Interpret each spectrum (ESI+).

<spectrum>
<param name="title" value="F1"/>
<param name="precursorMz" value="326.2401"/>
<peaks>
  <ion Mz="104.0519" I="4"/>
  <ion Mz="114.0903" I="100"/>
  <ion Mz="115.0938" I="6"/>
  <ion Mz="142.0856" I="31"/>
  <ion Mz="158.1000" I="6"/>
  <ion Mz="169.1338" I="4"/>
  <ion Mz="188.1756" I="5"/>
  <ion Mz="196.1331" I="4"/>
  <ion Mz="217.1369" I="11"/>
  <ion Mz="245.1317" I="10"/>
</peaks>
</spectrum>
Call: Tentative formulas, best first: C17H32N3O3+ 0.10. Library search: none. tR 288 s.

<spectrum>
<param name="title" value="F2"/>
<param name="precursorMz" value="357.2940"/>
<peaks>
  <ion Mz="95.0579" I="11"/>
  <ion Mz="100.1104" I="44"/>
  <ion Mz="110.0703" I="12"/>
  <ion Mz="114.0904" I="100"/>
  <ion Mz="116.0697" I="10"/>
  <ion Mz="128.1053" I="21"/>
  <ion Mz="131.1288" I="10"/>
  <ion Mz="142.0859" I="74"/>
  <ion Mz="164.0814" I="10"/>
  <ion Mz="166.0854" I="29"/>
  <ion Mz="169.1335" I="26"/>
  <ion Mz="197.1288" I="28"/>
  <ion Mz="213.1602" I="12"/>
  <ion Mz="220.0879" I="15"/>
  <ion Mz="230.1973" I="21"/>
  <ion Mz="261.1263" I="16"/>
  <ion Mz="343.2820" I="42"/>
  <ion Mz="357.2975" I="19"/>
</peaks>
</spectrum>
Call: Low-mass fragments fit 131.1288 C5H15N4+, 116.0697 C5H10NO2+, 100.1104 C6H14N+. No confident formula. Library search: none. tR 289 s.

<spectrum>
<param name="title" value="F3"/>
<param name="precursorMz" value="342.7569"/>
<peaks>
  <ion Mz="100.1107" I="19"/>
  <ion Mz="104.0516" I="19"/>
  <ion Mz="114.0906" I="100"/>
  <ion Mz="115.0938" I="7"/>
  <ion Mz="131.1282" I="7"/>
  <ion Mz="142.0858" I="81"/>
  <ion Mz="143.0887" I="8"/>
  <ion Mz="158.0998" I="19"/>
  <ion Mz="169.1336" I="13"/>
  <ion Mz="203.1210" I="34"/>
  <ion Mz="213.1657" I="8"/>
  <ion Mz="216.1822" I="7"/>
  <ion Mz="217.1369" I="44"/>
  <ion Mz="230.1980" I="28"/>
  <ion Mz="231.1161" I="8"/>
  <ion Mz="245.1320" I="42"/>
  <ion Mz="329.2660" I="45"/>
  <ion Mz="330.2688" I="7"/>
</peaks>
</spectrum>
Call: Low-mass fragments fit 131.1282 C5H15N4+, 100.1107 C6H14N+. No confident formula. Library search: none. tR 289 s.

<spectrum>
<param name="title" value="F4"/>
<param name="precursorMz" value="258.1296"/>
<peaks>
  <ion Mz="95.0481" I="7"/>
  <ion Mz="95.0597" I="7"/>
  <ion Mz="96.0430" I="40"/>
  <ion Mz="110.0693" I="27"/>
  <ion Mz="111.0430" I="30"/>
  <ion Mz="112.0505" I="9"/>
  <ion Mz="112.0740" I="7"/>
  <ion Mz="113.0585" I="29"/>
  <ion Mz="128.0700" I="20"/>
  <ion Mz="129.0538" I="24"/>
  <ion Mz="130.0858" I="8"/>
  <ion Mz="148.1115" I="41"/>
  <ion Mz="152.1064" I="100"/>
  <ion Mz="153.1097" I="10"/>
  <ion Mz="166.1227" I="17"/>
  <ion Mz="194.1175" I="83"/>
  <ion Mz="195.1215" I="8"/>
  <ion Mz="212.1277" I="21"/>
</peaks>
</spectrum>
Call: Likely formula C12H19NO5 ([M+H]+, ion C12H20NO5+). Confidence 0.72. tR 290 s.
Fragment ions: 212.1277 C11H18NO3+; 194.1175 C11H16NO2+; 166.1227 C10H16NO+; 152.1064 C9H14NO+; 148.1115 C10H14N+; 130.0858 C6H12NO2+; 129.0538 C6H9O3+; 128.0700 C6H10NO2+; 113.0585 C6H9O2+; 112.0740 C6H10NO+; 111.0430 C6H7O2+; 96.0430 C5H6NO+; 95.0481 C6H7O+

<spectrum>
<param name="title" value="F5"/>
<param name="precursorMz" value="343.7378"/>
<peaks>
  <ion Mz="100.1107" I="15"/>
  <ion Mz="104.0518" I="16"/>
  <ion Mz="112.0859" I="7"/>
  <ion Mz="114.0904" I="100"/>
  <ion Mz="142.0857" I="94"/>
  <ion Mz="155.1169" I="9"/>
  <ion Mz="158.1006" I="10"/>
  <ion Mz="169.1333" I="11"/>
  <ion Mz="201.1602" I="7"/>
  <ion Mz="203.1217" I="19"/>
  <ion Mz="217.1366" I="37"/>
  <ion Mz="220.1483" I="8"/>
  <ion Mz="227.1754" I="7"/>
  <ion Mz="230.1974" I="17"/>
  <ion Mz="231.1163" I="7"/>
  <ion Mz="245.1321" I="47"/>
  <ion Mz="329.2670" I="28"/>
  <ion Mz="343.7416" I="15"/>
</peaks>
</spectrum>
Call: Low-mass fragments fit 100.1107 C6H14N+. No confident formula. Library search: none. tR 291 s.

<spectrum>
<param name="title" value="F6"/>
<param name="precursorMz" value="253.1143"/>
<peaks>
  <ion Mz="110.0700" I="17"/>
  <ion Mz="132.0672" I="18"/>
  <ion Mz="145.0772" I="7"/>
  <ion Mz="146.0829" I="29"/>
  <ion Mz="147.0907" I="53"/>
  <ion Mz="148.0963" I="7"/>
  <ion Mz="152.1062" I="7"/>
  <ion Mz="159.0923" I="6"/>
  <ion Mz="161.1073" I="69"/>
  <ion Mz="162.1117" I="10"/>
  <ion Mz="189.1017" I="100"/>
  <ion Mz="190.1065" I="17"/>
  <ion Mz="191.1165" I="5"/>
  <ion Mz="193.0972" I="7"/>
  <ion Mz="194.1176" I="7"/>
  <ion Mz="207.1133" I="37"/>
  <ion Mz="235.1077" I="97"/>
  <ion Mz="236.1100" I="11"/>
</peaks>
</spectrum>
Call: [M+H]+ of C12H16N2O4; a weak lead is 3-ethyl-2,5-pyrazinedipropanoic acid, CCc1nc(CCC(=O)O)cnc1CCC(=O)O or something close to it. Class: Diazines. Confidence 0.52. tR 293 s.
Ranked candidates for C12H16N2O4 [M+H]+: 3-ethyl-2,5-pyrazinedipropanoic acid, CCc1nc(CCC(=O)O)cnc1CCC(=O)O 0.43; Cc1nc(CCC(=O)O)c(C)nc1CCC(=O)O 0.11; O=C(O)CCCc1cnc(CCCC(=O)O)cn1 (in silico) 0.03; none of these 0.43
Fragment ions: 235.1077 C12H15N2O3+; 207.1133 C11H15N2O2+; 194.1176 C11H16NO2+; 193.0972 C10H13N2O2+; 191.1165 C11H15N2O+; 189.1017 C11H13N2O+; 161.1073 C10H13N2+; 159.0923 C10H11N2+; 152.1062 C9H14NO+; 147.0907 C9H11N2+

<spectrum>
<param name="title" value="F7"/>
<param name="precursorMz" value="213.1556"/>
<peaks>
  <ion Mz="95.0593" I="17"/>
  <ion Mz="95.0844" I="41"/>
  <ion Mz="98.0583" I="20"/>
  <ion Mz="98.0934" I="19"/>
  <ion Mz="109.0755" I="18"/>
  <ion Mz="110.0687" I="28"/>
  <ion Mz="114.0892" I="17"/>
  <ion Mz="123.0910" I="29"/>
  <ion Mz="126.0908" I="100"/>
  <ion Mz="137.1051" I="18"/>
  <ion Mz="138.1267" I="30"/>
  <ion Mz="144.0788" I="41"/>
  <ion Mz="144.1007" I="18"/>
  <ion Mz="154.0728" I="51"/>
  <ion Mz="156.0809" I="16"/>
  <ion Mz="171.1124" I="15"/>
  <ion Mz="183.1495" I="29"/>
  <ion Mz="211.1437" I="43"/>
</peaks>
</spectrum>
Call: No confident formula. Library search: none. tR 299 s.

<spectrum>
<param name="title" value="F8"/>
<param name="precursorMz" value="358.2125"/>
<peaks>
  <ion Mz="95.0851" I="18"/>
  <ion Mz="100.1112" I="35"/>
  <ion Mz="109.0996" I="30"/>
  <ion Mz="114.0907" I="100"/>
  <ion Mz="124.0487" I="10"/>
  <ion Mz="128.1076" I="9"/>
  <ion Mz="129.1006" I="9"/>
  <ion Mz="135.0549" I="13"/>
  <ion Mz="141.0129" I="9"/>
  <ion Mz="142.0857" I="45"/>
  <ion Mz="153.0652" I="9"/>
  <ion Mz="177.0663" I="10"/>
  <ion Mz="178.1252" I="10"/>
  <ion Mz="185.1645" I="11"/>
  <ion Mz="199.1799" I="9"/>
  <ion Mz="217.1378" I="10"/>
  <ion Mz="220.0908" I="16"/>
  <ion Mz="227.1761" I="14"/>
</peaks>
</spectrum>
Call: Low-mass fragments fit 100.1112 C6H14N+. Tentative formulas, best first: C17H32N3O3S+ 0.14. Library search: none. tR 302 s.

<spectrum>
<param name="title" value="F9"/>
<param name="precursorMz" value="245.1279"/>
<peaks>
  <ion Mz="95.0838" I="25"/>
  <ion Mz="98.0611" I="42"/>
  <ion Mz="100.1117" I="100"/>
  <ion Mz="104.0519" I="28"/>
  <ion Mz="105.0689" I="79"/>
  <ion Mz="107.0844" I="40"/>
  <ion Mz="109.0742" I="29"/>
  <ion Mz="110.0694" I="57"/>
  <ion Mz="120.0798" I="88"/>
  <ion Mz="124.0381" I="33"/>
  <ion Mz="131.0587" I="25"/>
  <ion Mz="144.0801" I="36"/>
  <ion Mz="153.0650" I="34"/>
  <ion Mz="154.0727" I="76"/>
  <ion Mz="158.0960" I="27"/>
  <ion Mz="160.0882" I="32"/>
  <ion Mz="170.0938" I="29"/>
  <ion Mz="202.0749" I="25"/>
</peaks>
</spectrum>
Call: Best ion formula, uncertain: C14H17N2O2+. A better scan would help confirm this. Confidence 0.81. tR 306 s.
Fragment ions: 170.0938 C12H12N+; 158.0960 C11H12N+; 153.0650 C7H9N2O2+; 131.0587 C8H7N2+; 124.0381 C6H6NO2+; 120.0798 C8H10N+; 109.0742 C6H9N2+; 107.0844 C8H11+; 105.0689 C8H9+; 98.0611 C5H8NO+; 95.0838 C7H11+

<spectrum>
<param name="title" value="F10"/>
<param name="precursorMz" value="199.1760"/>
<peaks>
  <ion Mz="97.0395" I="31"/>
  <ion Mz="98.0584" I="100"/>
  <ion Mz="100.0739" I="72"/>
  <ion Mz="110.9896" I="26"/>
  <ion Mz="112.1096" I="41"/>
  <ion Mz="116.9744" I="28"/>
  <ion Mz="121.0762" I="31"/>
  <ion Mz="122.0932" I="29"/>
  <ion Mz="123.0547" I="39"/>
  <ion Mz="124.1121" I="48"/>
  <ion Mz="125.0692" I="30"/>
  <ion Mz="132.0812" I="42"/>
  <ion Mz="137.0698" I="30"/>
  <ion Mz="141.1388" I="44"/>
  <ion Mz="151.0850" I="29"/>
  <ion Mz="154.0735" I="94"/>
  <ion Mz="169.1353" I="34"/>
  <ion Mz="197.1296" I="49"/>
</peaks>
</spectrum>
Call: Low-mass fragments fit 112.1096 C7H14N+. No confident formula. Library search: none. tR 311 s.

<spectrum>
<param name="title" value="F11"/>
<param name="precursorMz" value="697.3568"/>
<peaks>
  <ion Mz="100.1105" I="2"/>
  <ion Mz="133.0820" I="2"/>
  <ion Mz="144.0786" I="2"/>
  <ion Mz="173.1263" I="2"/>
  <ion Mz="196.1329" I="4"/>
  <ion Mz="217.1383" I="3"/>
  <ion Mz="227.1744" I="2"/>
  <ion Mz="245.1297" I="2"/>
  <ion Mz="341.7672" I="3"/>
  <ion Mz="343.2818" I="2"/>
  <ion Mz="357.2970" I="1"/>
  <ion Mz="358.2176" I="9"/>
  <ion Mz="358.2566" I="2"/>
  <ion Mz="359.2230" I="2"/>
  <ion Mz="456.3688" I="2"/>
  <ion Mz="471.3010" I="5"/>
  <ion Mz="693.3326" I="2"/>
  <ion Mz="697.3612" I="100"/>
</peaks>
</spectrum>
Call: Best ion formula, uncertain: C30H58NaO16+. This ion alone may not settle the call. tR 311 s.

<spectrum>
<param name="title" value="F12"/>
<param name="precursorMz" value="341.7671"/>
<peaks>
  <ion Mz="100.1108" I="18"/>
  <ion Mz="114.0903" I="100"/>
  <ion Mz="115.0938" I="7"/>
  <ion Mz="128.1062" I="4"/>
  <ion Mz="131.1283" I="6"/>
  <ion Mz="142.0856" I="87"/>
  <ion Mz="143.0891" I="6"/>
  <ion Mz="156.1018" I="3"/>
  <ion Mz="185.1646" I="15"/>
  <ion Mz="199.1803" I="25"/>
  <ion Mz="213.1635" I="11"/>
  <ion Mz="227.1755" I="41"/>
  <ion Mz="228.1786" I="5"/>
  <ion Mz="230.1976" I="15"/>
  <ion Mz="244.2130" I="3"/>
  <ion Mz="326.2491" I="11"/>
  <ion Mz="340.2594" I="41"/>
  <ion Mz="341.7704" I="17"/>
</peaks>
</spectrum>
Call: Low-mass fragments fit 131.1283 C5H15N4+, 100.1108 C6H14N+. No confident formula. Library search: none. tR 312 s.

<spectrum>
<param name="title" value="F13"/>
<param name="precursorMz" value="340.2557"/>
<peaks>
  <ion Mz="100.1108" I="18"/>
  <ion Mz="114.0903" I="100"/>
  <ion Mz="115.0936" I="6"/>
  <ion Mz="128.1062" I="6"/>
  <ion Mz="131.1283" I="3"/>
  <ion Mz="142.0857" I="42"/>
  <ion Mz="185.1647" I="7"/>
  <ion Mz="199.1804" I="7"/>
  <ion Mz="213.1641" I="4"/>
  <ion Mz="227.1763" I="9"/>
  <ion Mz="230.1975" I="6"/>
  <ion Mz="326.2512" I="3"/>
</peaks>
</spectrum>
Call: Low-mass fragments fit 100.1108 C6H14N+. Tentative formulas, best first: C18H34N3O3+ 0.23. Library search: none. tR 313 s.

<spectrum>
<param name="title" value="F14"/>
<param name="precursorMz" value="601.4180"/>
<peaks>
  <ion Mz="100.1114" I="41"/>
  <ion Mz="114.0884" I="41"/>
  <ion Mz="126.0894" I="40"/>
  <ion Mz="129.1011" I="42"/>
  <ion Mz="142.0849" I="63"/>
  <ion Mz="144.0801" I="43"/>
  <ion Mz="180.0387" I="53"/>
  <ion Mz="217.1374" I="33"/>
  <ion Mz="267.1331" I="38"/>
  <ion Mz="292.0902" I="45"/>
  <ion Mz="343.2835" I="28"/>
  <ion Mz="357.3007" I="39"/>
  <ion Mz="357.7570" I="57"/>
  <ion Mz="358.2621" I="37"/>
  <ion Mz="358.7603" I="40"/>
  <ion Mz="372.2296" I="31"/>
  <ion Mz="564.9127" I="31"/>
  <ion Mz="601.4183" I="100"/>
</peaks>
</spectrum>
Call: Low-mass fragments fit 100.1114 C6H14N+. No confident formula. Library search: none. tR 316 s.

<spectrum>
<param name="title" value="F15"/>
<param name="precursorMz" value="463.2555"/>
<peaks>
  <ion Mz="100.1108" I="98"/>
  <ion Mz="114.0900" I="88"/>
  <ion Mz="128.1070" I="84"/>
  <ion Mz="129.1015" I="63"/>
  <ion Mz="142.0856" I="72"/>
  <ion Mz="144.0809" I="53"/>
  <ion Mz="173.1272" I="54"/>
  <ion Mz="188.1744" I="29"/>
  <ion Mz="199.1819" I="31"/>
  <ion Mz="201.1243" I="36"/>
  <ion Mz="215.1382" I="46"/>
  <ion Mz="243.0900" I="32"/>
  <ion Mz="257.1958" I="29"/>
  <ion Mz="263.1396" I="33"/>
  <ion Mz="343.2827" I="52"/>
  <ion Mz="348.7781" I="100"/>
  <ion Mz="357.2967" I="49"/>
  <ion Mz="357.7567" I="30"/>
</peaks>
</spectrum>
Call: Likely formula C20H38N4O6S ([M+H]+, ion C20H39N4O6S+). A better scan would help confirm this. Confidence 0.91. tR 317 s.
Fragment ions: 263.1396 C11H23N2O3S+; 257.1958 C12H25N4O2+; 215.1382 C10H19N2O3+; 188.1744 C9H22N3O+; 173.1272 C8H17N2O2+; 142.0856 C7H12NO2+; 129.1015 C6H13N2O+; 128.1070 C7H14NO+; 114.0900 C6H12NO+; 100.1108 C6H14N+

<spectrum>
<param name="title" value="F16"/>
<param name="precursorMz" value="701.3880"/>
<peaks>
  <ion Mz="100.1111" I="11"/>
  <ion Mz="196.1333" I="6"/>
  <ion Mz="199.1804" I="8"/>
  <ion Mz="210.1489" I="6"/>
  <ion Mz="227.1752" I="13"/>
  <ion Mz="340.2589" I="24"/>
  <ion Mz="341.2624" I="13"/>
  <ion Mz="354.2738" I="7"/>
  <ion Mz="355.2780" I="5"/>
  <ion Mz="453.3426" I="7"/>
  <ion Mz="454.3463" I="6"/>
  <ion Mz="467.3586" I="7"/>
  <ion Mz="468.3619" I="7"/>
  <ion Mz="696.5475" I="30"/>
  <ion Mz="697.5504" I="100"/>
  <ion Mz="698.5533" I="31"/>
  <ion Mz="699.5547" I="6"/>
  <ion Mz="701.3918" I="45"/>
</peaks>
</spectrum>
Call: Best ion formula, uncertain: C30H62NaO16+. This ion alone may not settle the call. Much of the strong signal is not assigned to this ion. tR 320 s.

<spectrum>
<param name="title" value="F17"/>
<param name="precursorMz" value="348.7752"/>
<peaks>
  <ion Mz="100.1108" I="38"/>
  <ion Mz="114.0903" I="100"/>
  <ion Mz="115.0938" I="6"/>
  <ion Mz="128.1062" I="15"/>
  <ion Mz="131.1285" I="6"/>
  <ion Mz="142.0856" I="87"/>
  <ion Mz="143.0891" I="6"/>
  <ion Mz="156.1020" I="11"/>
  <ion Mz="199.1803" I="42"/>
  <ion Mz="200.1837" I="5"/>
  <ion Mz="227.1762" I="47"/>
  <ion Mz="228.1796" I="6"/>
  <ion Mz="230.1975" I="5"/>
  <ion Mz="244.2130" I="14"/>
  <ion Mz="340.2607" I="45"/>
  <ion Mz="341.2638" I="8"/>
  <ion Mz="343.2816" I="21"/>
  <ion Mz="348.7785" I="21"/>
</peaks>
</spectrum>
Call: Low-mass fragments fit 131.1285 C5H15N4+, 100.1108 C6H14N+. No confident formula. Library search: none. tR 323 s.

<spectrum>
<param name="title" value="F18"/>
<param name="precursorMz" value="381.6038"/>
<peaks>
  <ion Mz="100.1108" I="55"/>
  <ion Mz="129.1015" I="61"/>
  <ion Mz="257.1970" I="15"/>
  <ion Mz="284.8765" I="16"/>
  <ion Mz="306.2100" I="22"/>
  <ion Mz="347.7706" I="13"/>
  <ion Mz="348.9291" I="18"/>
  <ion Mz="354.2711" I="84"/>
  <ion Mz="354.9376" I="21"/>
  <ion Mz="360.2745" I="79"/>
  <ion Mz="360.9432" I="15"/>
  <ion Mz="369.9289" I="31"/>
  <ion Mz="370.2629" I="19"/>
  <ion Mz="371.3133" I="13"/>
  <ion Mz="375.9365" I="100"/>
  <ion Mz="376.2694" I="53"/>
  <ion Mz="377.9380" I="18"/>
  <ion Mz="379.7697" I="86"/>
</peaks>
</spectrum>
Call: Low-mass fragments fit 100.1108 C6H14N+. No confident formula. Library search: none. tR 324 s.

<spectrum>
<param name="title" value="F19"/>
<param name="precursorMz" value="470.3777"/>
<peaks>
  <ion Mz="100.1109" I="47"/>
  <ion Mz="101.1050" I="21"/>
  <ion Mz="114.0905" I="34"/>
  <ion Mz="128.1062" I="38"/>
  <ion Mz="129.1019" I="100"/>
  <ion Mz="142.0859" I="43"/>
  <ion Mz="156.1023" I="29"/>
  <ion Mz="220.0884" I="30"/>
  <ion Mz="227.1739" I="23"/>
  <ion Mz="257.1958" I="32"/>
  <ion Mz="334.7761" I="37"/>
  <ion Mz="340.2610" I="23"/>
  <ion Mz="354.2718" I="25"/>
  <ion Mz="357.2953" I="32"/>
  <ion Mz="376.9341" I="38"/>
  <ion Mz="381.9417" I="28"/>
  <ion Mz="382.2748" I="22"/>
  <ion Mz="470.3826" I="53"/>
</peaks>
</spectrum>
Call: Low-mass fragments fit 101.1050 C5H13N2+, 100.1109 C6H14N+. No confident formula. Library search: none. tR 325 s.

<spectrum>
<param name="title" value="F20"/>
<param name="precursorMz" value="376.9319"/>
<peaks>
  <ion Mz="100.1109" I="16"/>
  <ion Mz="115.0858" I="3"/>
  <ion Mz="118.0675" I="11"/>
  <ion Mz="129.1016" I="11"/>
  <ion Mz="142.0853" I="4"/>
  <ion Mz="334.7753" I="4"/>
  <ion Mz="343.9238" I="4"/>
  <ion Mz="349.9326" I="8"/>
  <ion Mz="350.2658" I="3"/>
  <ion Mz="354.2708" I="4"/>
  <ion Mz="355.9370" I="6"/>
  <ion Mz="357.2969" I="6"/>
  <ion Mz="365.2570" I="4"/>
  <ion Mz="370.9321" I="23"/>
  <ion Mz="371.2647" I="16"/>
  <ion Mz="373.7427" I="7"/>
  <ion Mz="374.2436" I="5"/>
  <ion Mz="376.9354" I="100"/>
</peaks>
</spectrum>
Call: Low-mass fragments fit 115.0858 C5H11N2O+, 100.1109 C6H14N+. No confident formula. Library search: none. tR 327 s.

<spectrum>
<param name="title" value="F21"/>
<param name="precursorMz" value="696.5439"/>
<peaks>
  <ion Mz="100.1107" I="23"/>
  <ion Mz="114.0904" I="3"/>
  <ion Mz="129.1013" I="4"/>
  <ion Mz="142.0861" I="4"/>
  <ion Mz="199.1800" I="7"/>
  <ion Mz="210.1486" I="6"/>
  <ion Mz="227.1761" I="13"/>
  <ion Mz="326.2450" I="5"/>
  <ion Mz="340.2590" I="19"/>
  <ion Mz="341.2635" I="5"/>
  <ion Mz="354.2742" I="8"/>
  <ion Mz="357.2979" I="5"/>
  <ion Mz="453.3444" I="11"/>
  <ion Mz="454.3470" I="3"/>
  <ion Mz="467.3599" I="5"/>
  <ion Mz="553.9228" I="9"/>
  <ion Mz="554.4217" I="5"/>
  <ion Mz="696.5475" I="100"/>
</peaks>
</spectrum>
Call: Best ion formula, uncertain: C35H70N9O5+. Confidence 0.59. tR 327 s.
Fragment ions: 696.5475 C35H70N9O5+ precursor; 554.4217 C29H56N5O5+; 210.1486 C12H20NO2+; 199.1800 C11H23N2O+; 142.0861 C7H12NO2+; 129.1013 C6H13N2O+; 114.0904 C6H12NO+; 100.1107 C6H14N+

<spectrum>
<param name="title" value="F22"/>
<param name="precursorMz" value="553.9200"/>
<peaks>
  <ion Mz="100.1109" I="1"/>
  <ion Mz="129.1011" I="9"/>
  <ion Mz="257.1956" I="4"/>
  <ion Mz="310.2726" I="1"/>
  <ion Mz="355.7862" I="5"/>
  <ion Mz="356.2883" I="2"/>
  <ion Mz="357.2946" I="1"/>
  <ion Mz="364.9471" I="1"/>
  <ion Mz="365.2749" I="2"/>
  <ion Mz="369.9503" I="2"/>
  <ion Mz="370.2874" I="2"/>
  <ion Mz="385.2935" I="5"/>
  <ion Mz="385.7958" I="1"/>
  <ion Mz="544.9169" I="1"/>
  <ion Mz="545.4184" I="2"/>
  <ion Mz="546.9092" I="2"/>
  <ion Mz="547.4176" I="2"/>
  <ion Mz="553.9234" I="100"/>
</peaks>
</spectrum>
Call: Low-mass fragments fit 100.1109 C6H14N+. No confident formula. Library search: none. tR 331 s.

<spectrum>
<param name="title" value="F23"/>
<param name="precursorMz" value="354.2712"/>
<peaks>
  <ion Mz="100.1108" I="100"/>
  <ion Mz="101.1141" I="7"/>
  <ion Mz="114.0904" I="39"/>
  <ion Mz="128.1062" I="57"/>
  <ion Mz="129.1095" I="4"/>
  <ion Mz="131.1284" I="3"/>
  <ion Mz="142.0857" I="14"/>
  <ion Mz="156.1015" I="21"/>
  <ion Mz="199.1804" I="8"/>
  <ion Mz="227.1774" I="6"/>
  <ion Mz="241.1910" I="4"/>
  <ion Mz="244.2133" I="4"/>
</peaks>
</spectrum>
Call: Low-mass fragments fit 100.1108 C6H14N+. Tentative formulas, best first: C19H36N3O3+ 0.34. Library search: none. tR 332 s.

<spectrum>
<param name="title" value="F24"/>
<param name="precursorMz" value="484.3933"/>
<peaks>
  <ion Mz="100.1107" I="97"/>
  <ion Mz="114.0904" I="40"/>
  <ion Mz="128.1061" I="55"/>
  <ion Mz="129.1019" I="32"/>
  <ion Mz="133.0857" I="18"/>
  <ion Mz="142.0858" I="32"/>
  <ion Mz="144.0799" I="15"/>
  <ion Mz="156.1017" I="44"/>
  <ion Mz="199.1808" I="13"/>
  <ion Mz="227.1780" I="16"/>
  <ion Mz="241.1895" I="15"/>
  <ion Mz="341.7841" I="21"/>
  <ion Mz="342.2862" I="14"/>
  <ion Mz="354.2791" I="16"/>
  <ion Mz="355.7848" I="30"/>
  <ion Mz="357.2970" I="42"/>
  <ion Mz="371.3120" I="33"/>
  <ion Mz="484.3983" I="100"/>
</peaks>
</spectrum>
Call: Low-mass fragments fit 100.1107 C6H14N+. No confident formula. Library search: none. tR 334 s.

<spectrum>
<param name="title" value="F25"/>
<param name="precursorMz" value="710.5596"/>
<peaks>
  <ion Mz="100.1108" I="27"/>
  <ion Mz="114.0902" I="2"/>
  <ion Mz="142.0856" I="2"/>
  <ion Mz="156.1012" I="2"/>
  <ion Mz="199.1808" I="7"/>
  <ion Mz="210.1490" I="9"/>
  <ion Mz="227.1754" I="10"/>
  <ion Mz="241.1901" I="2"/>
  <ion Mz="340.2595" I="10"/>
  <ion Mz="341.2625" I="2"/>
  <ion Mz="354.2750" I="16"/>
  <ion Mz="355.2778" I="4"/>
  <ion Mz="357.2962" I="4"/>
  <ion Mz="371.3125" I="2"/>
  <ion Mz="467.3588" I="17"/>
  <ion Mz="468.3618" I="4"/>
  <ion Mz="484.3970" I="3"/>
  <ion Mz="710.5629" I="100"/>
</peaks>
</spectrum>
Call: Best ion formula, uncertain: C36H72N9O5+. Confidence 0.54. tR 336 s.
Fragment ions: 710.5629 C36H72N9O5+ precursor; 241.1901 C13H25N2O2+; 210.1490 C12H20NO2+; 199.1808 C11H23N2O+; 156.1012 C8H14NO2+; 142.0856 C7H12NO2+; 114.0902 C6H12NO+; 100.1108 C6H14N+

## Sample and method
Organism or sample type: Photorhabdus or Xenorhabdus
Acquired on: impact
Study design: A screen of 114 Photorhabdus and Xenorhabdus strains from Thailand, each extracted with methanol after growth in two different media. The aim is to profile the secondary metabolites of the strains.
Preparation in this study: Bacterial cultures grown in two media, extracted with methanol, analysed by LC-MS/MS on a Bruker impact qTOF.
Sample metadata: extract: methanol; method: Bruker impact qTOF LC-MS/MS; material: bacterial culture extract
Study: PhotoXeno Thai screen
